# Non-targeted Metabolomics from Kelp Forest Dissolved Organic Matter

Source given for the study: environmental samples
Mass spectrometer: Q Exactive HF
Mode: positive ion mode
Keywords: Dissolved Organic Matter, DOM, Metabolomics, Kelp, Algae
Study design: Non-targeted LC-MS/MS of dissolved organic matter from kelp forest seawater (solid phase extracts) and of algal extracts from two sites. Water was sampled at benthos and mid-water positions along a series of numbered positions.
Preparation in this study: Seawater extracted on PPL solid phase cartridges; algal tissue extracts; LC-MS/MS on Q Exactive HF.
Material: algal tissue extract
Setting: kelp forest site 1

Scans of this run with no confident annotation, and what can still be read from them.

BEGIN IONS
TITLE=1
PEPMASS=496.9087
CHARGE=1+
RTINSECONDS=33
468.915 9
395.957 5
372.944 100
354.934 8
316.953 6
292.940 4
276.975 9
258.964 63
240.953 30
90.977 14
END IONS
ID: Likely inorganic or metal-containing ion.

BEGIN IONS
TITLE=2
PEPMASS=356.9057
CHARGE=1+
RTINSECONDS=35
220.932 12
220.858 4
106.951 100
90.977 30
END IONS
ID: Likely inorganic or metal-containing ion.

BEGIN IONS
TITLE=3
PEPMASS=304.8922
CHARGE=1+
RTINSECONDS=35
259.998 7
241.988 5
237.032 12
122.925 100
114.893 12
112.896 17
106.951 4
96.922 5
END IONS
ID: Likely inorganic or metal-containing ion.

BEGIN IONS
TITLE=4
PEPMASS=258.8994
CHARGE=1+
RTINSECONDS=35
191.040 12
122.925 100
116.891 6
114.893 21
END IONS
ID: Likely inorganic or metal-containing ion.

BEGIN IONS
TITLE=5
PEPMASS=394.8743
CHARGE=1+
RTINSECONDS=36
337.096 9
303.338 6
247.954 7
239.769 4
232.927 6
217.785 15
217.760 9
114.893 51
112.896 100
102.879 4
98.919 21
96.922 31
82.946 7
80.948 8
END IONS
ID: Likely inorganic or metal-containing ion.

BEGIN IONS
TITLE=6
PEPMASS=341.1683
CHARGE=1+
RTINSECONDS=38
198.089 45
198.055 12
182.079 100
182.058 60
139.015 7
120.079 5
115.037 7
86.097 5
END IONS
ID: Best ion formula, uncertain: C14H26N2NaO6+. This ion alone may not settle the call.

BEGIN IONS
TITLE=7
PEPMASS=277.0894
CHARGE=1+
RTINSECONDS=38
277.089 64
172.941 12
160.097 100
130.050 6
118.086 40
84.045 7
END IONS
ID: The ion is C9H18NaO8+. This ion alone may not settle the call. Some main peaks are unassigned, so the spectrum may be mixed.

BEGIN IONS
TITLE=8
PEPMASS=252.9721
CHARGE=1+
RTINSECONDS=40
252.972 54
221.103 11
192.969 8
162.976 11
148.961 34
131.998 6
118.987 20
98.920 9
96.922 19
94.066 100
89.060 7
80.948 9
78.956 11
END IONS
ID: Likely inorganic or metal-containing ion.

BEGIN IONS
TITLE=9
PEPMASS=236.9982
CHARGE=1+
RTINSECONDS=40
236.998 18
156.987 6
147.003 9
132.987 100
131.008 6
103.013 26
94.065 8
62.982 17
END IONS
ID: Tentative formulas, best first: C7H10O5PS+ (55% of fragment height). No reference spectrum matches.

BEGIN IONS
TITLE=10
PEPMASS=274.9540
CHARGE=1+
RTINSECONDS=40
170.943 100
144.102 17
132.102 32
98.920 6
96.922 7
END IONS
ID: No formula scored well. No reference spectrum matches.

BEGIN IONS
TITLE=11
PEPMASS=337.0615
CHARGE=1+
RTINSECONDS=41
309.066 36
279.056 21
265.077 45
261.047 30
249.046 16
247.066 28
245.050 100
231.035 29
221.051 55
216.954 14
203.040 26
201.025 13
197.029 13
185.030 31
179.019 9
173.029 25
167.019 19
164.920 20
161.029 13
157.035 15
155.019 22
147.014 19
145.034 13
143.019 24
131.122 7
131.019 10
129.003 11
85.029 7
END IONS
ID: Precursor loses C6H8O6 to 161.029. Fragments with one fitting formula: 85.029 C4H5O2+. No formula scored well. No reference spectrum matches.

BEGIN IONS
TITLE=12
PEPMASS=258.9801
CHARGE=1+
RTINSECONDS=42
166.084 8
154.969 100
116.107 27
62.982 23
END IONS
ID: Likely inorganic or metal-containing ion.

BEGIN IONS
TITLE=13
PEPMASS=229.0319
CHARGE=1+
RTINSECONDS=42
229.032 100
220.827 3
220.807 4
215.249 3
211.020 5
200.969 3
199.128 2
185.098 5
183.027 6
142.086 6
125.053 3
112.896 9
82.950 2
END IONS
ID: Precursor loses CH2O2 to 183.027. Best ion formula, uncertain: C7H10NaO7+. May be an in-source fragment.

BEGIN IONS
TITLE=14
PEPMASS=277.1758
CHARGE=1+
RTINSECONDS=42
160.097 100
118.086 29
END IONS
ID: Fragments: 160.097 C7H14NO3+, 118.086 C5H12NO2+. Best ion formula, uncertain: C12H25N2O5+.

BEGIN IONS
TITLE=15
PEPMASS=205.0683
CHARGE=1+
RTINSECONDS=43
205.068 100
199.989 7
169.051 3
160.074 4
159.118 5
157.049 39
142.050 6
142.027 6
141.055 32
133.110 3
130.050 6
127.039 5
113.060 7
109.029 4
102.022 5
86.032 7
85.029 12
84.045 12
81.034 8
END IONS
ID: Best ion formula, uncertain: C6H14NaO6+. A better scan would help confirm this.
